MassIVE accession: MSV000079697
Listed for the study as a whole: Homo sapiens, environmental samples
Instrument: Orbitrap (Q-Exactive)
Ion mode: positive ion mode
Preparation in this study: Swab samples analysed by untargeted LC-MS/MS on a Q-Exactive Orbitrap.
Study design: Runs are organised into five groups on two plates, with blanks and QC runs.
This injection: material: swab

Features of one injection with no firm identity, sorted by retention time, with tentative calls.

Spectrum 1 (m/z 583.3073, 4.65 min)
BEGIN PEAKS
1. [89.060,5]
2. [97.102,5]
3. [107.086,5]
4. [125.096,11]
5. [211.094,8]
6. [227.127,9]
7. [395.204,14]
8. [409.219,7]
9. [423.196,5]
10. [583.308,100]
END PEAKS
Ion formula probably C28H48NaO11+.
Annotated peaks: 583.308 precursor; 409.219 C20H34NaO7+; 395.204 C19H32NaO7+; 227.127 C12H19O4+; 211.094 C9H16NaO4+; 107.086 C8H11+; 97.102 C7H13+; 89.060 C4H9O2+

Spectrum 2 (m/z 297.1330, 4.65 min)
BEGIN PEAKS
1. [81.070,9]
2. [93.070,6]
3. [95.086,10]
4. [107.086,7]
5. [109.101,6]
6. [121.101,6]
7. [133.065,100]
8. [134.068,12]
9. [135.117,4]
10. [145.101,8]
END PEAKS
Ion C15H21O6+, likely [M+H]+ of C15H20O6; structure open.
Annotated peaks: 145.101 C11H13+; 135.117 C10H15+; 133.065 C9H9O+; 109.101 C8H13+; 107.086 C8H11+; 95.086 C7H11+; 93.070 C7H9+; 81.070 C6H9+

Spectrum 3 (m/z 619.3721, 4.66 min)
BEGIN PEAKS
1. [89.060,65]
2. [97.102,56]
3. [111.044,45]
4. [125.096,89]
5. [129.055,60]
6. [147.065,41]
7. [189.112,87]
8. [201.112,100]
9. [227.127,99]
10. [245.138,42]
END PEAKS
Ion formula probably C31H55O12+. Another ion of the same compound would help confirm this.
Annotated peaks: 245.138 C12H21O5+; 227.127 C12H19O4+; 201.112 C10H17O4+; 189.112 C9H17O4+; 147.065 C6H11O4+; 129.055 C6H9O3+; 111.044 C6H7O2+; 97.102 C7H13+; 89.060 C4H9O2+

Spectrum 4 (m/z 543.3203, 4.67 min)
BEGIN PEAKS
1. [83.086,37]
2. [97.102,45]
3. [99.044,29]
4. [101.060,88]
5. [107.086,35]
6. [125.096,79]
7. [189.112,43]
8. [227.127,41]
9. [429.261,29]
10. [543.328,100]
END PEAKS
Small ions: 107.086 C8H11+, 101.060 C5H9O2+, 99.044 C5H7O2+, 97.102 C7H13+, 83.086 C6H11+. Tentative formulas, best first: C27H48N2O7P+ 0.36.

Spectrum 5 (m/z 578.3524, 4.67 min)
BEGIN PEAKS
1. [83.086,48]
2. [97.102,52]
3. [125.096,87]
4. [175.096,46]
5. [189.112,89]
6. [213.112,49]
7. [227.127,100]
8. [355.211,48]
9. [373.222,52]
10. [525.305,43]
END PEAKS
Ion formula probably C28H52NO11+.
Annotated peaks: 525.305 C28H45O9+; 373.222 C19H33O7+; 355.211 C19H31O6+; 227.127 C12H19O4+; 213.112 C11H17O4+; 189.112 C9H17O4+; 175.096 C8H15O4+; 97.102 C7H13+; 83.086 C6H11+

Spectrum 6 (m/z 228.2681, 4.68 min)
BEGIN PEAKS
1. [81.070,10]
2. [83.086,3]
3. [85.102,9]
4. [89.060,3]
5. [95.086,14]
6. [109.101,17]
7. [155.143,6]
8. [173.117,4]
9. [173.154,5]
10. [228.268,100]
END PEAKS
Ion formula C15H34N+; adduct and structure open.

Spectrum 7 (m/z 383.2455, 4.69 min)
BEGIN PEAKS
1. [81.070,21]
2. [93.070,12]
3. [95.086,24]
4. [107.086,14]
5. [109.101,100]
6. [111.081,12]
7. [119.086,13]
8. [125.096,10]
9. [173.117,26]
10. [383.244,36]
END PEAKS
Ion formula probably C21H35O6+.
Annotated peaks: 383.244 precursor; 173.117 C9H17O3+; 119.086 C9H11+; 111.081 C7H11O+; 109.101 C8H13+; 107.086 C8H11+; 95.086 C7H11+; 93.070 C7H9+; 81.070 C6H9+

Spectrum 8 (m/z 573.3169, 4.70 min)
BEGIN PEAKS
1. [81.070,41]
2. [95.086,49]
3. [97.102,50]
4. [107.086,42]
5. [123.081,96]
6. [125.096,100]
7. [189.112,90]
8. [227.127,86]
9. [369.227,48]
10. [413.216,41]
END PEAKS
Small ions: 107.086 C8H11+, 97.102 C7H13+, 95.086 C7H11+, 81.070 C6H9+. Tentative formulas, best first: C31H45N2O8+ 0.25.

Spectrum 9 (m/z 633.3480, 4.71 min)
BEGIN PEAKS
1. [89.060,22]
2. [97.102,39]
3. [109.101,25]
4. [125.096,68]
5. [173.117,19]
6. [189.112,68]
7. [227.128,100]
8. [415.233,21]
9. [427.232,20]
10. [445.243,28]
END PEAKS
Ion formula probably C31H53O13+. Another ion of the same compound would help confirm this.
Annotated peaks: 445.243 C22H37O9+; 427.232 C22H35O8+; 415.233 C21H35O8+; 227.128 C12H19O4+; 189.112 C9H17O4+; 173.117 C9H17O3+; 109.101 C8H13+; 97.102 C7H13+; 89.060 C4H9O2+

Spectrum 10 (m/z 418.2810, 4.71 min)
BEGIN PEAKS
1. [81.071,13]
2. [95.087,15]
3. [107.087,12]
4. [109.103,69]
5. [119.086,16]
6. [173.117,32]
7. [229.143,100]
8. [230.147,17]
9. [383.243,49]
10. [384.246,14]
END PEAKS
Ion formula probably C21H40NO7+. Another ion of the same compound would help confirm this.
Annotated peaks: 383.243 C21H35O6+; 229.143 C12H21O4+; 173.117 C9H17O3+; 119.086 C9H11+

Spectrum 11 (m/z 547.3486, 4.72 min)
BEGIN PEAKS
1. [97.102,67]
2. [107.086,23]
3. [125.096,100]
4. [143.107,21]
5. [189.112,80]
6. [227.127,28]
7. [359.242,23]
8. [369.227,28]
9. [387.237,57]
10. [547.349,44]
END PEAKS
Ion C28H51O10+, likely [M+H]+ of C28H50O10; structure open.
Annotated peaks: 547.349 precursor; 387.237 C20H35O7+; 369.227 C20H33O6+; 359.242 C19H35O6+; 227.127 C12H19O4+; 189.112 C9H17O4+; 143.107 C8H15O2+; 107.086 C8H11+; 97.102 C7H13+

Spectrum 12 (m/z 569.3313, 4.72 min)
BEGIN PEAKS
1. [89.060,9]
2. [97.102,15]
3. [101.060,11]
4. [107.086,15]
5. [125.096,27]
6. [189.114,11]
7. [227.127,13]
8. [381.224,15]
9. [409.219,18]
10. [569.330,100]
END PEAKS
Ion formula probably C28H50NaO10+.
Annotated peaks: 569.330 precursor; 409.219 C20H34NaO7+; 381.224 C19H34NaO6+; 227.127 C12H19O4+; 107.086 C8H11+; 101.060 C5H9O2+; 97.102 C7H13+; 89.060 C4H9O2+

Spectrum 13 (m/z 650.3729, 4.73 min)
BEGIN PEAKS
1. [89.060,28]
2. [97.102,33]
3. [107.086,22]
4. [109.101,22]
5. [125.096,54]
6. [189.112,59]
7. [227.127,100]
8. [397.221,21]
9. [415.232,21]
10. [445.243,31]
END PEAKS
Ion formula probably C31H56NO13+.
Annotated peaks: 445.243 C22H37O9+; 415.232 C21H35O8+; 397.221 C21H33O7+; 227.127 C12H19O4+; 189.112 C9H17O4+; 109.101 C8H13+; 107.086 C8H11+; 97.102 C7H13+; 89.060 C4H9O2+

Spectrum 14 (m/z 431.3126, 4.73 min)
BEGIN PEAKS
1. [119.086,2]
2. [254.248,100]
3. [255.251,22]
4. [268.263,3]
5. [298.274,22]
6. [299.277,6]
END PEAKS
Ion formula probably C22H43N2O6+. A better scan would help confirm this.
Annotated peaks: 298.274 C18H36NO2+; 254.248 C16H32NO+
Ranked candidates for C22H42N2O6 [M+H]+: CCCCCCCCCCCCCC(=O)N(CCO)CCN(CC(=O)O)CC(=O)O (0.29); something else (0.71)

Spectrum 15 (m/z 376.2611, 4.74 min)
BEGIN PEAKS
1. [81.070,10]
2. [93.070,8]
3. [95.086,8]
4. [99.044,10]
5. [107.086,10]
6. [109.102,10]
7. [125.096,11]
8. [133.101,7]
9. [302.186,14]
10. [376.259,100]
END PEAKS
Tentatively CC(C)(C)C(=O)Nc1cc(NC(=O)C(C)(C)C)cc(NC(=O)C(C)(C)C)c1 (C21H33N3O3, [M+H]+). A better scan would help confirm this.
Annotated peaks: 376.259 precursor; 302.186 C17H24N3O2+; 133.101 C10H13+; 109.102 C8H13+; 107.086 C8H11+; 99.044 C5H7O2+; 95.086 C7H11+; 93.070 C7H9+; 81.070 C6H9+
Ranked candidates for C21H33N3O3 [M+H]+: CC(C)(C)C(=O)Nc1cc(NC(=O)C(C)(C)C)cc(NC(=O)C(C)(C)C)c1 (0.55); N-[3,5-bis(2-methylbutanoylamino)phenyl]-2-methylbutanamide, CCC(C)C(=O)Nc1cc(NC(=O)C(C)CC)cc(NC(=O)C(C)CC)c1 (0.03); something else (0.42)

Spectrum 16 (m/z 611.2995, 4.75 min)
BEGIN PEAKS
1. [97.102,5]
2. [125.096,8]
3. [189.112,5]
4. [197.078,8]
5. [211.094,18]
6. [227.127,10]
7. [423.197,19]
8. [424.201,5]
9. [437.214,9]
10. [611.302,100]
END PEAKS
Ion formula probably C29H48NaO12+.
Annotated peaks: 611.302 precursor; 437.214 C21H34NaO8+; 423.197 C20H32NaO8+; 227.127 C12H19O4+; 211.094 C9H16NaO4+; 197.078 C8H14NaO4+; 189.112 C9H17O4+; 97.102 C7H13+

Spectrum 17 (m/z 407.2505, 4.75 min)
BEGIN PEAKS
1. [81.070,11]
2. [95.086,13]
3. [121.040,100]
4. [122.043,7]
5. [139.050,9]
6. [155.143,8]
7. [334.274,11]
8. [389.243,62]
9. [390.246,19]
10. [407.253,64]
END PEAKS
Small ions: 139.050 C6H7N2O2+, 95.086 C7H11+, 81.070 C6H9+. Tentative formulas, best first: C20H36N2NaO5+ 0.08.

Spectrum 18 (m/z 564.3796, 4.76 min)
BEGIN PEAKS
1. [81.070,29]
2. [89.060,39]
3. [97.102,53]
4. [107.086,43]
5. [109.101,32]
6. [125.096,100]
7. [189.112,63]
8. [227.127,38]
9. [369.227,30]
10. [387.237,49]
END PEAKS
Small ions: 109.101 C8H13+, 107.086 C8H11+, 97.102 C7H13+, 89.060 C4H9O2+, 81.070 C6H9+. Possible markers: 89.060 (polyethylene glycol unit).

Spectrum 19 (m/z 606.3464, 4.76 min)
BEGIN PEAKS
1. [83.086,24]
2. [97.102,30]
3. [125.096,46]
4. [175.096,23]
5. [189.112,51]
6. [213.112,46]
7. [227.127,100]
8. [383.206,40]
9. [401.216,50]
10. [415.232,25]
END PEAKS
Ion formula probably C29H52NO12+.
Annotated peaks: 415.232 C21H35O8+; 401.216 C20H33O8+; 383.206 C20H31O7+; 227.127 C12H19O4+; 213.112 C11H17O4+; 189.112 C9H17O4+; 175.096 C8H15O4+; 97.102 C7H13+; 83.086 C6H11+

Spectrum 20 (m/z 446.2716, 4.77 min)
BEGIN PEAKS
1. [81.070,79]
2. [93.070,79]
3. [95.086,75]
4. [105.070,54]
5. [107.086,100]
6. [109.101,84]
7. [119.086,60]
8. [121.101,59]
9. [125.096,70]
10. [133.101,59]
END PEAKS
Tentative formulas, best first: C26H40NO3S+ 0.76. The first would be C26H39NO3S as [M+H]+. Under C26H40NO3S+: peaks explained: 133.101 C10H13+, 119.086 C9H11+, 109.101 C8H13+, 107.086 C8H11+, 105.070 C8H9+, 95.086 C7H11+, 93.070 C7H9+, 81.070 C6H9+.

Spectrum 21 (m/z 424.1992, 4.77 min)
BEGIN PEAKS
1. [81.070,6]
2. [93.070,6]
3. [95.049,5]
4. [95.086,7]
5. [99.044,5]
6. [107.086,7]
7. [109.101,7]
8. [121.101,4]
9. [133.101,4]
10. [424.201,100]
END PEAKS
Small ions: 133.101 C10H13+, 109.101 C8H13+, 107.086 C8H11+, 99.044 C5H7O2+, 95.086 C7H11+, 95.049 C6H7O+, 93.070 C7H9+, 81.070 C6H9+. Tentative formulas, best first: C18H34NO8S+ 0.46.

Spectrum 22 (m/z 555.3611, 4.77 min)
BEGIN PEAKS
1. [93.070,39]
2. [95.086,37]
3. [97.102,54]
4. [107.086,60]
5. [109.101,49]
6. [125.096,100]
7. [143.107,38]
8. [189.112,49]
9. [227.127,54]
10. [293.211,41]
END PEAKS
Small ions: 109.101 C8H13+, 107.086 C8H11+, 97.102 C7H13+, 95.086 C7H11+, 93.070 C7H9+.

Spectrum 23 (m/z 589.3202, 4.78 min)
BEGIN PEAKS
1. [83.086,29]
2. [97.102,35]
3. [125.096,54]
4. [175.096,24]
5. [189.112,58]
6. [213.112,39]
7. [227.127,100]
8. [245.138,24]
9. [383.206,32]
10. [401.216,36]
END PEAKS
Ion formula probably C29H49O12+.
Annotated peaks: 401.216 C20H33O8+; 383.206 C20H31O7+; 245.138 C12H21O5+; 227.127 C12H19O4+; 213.112 C11H17O4+; 189.112 C9H17O4+; 175.096 C8H15O4+; 97.102 C7H13+; 83.086 C6H11+

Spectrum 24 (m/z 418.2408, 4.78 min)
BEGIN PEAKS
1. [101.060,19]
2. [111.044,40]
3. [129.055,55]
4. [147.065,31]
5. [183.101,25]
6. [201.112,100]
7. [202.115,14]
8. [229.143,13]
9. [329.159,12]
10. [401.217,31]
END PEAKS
Ion formula C20H36NO8+; adduct and structure open. A better scan would help confirm this.
Annotated peaks: 401.217 C20H33O8+; 329.159 C16H25O7+; 229.143 C12H21O4+; 201.112 C10H17O4+; 183.101 C10H15O3+; 147.065 C6H11O4+; 129.055 C6H9O3+; 111.044 C6H7O2+; 101.060 C5H9O2+

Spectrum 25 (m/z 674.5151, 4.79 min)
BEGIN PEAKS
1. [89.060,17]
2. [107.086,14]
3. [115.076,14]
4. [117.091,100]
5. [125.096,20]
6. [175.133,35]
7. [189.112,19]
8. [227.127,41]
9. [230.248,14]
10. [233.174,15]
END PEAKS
Small ions: 117.091 C6H13O2+, 115.076 C6H11O2+, 107.086 C8H11+, 89.060 C4H9O2+. Possible markers: 89.060 (polyethylene glycol unit).

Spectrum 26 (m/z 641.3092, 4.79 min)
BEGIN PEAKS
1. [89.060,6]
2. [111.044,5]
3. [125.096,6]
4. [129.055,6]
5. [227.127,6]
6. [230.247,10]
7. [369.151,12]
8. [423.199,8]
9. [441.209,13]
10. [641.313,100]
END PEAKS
Small ions: 129.055 C6H9O3+, 111.044 C6H7O2+, 89.060 C4H9O2+. Possible markers: 89.060 (polyethylene glycol unit).

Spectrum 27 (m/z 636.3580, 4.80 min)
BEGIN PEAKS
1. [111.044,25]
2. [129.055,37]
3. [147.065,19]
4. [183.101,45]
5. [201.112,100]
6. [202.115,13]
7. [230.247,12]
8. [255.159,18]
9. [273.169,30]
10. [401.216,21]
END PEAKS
Ion formula probably C30H54NO13+.
Annotated peaks: 401.216 C20H33O8+; 273.169 C14H25O5+; 255.159 C14H23O4+; 230.247 C14H32NO+; 201.112 C10H17O4+; 183.101 C10H15O3+; 147.065 C6H11O4+; 129.055 C6H9O3+; 111.044 C6H7O2+

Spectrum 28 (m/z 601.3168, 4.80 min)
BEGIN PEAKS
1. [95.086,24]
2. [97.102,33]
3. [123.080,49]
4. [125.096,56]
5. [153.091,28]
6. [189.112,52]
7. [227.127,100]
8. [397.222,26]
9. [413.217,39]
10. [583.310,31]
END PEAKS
Small ions: 97.102 C7H13+, 95.086 C7H11+.

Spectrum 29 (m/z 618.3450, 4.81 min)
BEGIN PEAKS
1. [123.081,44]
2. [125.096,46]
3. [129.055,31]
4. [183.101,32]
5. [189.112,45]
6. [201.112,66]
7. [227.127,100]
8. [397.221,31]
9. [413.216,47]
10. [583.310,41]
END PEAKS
Mass differences fit H2O + NH3 to 583.310. Tentative formulas, best first: C30H52NO12+ 0.15.

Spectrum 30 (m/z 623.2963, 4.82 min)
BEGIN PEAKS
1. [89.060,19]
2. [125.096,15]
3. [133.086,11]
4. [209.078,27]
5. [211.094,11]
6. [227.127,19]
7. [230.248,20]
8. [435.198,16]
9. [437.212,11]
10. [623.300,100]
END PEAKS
Small ions: 133.086 C6H13O3+, 89.060 C4H9O2+. Possible markers: 133.086 (polyethylene glycol unit), 89.060 (polyethylene glycol unit).

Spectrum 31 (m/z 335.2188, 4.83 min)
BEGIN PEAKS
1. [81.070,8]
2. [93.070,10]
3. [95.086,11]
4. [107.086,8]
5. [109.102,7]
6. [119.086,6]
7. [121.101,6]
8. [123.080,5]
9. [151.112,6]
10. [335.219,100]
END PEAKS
Ion C18H32NaO4+, likely [M+Na]+ of C18H32O4; structure open. A better scan would help confirm this.
Annotated peaks: 335.219 precursor; 151.112 C10H15O+; 119.086 C9H11+; 109.102 C8H13+; 107.086 C8H11+; 95.086 C7H11+; 93.070 C7H9+; 81.070 C6H9+

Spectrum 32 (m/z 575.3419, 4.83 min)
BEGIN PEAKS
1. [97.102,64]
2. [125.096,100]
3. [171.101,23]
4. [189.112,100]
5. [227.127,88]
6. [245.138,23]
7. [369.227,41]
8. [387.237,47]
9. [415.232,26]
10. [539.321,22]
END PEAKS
Ion formula probably C29H51O11+.
Annotated peaks: 539.321 C29H47O9+; 415.232 C21H35O8+; 387.237 C20H35O7+; 369.227 C20H33O6+; 245.138 C12H21O5+; 227.127 C12H19O4+; 189.112 C9H17O4+; 171.101 C9H15O3+; 97.102 C7H13+

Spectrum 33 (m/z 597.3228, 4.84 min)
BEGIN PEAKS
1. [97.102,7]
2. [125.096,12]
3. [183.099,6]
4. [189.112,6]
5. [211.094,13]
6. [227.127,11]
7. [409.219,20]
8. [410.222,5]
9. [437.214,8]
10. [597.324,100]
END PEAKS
Ion formula probably C29H50NaO11+.
Annotated peaks: 597.324 precursor; 437.214 C21H34NaO8+; 409.219 C20H34NaO7+; 227.127 C12H19O4+; 211.094 C9H16NaO4+; 189.112 C9H17O4+; 183.099 C8H16NaO3+; 97.102 C7H13+

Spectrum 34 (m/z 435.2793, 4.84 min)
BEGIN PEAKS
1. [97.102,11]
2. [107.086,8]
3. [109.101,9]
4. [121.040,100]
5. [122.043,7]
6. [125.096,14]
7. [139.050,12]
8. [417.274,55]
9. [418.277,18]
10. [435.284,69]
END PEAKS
Small ions: 139.050 C6H7N2O2+, 109.101 C8H13+, 107.086 C8H11+, 97.102 C7H13+.
